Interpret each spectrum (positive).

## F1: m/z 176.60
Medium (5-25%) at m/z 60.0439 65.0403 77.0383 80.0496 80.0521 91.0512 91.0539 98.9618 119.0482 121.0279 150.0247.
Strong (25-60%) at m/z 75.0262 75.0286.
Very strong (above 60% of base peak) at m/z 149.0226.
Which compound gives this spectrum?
Not annotated. RT 806 s.

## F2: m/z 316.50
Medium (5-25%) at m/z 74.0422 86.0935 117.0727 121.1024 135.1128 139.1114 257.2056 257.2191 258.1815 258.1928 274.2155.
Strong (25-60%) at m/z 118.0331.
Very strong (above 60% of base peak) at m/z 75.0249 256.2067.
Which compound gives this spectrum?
Unassigned. RT 806 s.

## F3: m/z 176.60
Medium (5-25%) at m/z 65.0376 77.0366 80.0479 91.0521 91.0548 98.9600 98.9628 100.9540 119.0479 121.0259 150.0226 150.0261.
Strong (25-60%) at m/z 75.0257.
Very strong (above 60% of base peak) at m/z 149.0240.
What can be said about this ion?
Unknown. RT 807 s.

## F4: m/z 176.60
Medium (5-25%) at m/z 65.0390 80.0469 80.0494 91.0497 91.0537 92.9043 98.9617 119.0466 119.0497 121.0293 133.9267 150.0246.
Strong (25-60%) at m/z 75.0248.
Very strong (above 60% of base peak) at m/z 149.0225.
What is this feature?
No confident match or formula. RT 808 s.

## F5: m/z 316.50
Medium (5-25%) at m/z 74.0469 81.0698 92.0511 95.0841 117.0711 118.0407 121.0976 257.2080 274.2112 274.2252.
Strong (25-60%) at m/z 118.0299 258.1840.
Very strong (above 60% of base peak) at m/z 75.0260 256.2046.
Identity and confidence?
Low-mass fragments fit 81.0698 C6H9+. RT 808 s.

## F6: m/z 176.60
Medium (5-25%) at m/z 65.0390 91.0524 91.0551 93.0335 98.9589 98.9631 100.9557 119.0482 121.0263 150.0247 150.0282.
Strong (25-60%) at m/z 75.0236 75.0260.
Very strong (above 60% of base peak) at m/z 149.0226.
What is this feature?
Unassigned. RT 808 s.

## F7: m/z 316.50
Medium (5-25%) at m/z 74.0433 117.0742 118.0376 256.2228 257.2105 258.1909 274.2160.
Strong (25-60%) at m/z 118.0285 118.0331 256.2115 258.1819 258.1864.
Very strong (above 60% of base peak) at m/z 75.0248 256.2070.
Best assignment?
No confident match or formula. RT 809 s.

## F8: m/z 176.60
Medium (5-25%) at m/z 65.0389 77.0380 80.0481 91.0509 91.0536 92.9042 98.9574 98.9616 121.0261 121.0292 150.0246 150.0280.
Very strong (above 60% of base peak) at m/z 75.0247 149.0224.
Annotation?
Not annotated. RT 809 s.

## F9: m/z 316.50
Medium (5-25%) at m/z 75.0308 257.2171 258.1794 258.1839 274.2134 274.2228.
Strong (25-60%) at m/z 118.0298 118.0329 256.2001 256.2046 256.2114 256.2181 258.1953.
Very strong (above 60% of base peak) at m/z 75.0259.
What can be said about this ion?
Unknown. RT 809 s.

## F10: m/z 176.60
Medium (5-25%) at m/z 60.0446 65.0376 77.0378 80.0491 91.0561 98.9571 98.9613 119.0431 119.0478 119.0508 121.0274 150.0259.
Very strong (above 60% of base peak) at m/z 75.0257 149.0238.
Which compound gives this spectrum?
No annotation. RT 810 s.

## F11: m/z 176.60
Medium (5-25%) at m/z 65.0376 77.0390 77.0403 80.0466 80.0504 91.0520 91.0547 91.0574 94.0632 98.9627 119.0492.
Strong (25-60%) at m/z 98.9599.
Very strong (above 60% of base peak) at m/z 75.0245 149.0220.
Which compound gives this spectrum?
Unknown. RT 811 s.

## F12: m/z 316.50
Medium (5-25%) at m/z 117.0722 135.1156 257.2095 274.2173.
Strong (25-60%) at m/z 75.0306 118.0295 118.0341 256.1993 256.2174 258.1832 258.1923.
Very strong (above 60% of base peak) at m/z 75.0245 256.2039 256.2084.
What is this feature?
Not annotated. RT 811 s.

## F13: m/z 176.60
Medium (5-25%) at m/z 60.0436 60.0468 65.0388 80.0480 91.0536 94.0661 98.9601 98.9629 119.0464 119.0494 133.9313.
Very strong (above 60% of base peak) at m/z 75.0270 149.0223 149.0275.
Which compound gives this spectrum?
Not annotated. RT 812 s.

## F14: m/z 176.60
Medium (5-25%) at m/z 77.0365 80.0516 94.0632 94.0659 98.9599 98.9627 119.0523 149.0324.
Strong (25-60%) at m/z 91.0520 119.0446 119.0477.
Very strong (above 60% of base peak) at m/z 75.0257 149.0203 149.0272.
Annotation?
Not annotated. RT 813 s.

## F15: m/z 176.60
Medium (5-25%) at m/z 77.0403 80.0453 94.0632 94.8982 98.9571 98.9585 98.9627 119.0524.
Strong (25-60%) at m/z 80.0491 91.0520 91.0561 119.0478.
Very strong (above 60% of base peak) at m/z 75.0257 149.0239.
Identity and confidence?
Unknown. RT 814 s.

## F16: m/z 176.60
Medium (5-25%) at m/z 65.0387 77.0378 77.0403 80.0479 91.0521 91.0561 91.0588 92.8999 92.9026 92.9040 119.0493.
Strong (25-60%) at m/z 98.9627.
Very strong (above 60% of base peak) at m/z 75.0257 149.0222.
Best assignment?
Not annotated. RT 814 s.

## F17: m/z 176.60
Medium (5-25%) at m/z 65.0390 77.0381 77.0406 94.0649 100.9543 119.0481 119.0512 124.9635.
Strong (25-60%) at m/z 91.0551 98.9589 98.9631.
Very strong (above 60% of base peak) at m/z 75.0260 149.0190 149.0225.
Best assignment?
No confident match or formula. RT 815 s.

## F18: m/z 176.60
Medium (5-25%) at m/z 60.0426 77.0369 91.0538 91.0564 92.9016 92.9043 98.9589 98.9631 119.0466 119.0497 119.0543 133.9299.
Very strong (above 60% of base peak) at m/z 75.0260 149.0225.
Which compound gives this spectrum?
No confident match or formula. RT 816 s.

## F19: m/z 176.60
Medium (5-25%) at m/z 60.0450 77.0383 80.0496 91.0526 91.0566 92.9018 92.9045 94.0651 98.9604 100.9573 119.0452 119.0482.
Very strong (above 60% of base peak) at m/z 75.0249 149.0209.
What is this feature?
Not annotated. RT 817 s.

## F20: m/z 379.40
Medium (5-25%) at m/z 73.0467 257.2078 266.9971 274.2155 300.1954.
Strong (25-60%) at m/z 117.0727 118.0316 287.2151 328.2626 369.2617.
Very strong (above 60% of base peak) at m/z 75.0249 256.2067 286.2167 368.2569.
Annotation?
Unassigned. RT 817 s.

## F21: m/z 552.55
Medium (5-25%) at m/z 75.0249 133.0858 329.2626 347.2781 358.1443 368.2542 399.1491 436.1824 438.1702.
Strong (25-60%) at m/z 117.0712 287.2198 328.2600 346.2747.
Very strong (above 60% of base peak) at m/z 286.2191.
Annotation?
Low-mass fragments fit 133.0858 C6H13O3+. RT 818 s.

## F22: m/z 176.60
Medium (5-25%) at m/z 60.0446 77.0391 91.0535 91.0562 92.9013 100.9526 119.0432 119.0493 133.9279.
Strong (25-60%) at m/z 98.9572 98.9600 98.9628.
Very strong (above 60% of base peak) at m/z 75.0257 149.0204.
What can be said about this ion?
No confident match or formula. RT 818 s.

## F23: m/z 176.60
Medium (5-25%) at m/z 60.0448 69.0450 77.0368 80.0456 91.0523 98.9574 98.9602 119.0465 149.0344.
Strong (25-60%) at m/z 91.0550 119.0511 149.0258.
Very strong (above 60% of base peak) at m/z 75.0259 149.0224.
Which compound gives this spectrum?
No confident match or formula. RT 819 s.

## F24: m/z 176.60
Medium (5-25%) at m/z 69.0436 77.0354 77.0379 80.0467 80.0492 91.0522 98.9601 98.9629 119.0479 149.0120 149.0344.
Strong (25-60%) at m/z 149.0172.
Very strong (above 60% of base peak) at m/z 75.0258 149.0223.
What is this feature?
No annotation. RT 820 s.

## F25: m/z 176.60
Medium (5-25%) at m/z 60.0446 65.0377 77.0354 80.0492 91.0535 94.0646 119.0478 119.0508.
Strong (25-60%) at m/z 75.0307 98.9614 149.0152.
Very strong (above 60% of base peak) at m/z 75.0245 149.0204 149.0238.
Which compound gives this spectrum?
Unknown. RT 821 s.

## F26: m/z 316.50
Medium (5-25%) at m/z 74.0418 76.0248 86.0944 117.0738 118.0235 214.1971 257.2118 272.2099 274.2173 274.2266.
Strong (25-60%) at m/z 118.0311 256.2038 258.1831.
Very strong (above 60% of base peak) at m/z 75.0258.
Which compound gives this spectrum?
No annotation. RT 821 s.

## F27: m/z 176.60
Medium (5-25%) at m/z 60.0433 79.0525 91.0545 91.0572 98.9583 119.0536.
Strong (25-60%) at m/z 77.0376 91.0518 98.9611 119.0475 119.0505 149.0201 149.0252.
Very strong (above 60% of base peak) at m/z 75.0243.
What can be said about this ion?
Unassigned. RT 821 s.

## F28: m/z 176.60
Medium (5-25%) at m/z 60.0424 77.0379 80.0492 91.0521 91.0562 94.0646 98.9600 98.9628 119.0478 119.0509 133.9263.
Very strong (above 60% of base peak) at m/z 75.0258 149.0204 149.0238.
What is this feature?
Unknown. RT 822 s.

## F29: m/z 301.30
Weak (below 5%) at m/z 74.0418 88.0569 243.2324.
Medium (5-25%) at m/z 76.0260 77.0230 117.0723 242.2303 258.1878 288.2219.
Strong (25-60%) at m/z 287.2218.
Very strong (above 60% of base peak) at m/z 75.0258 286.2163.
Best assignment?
Low-mass fragments fit 77.0230 C2H5O3+. RT 822 s.

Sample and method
This injection: run type: blank; method: in-house method, reversed-phase LC-HRMS
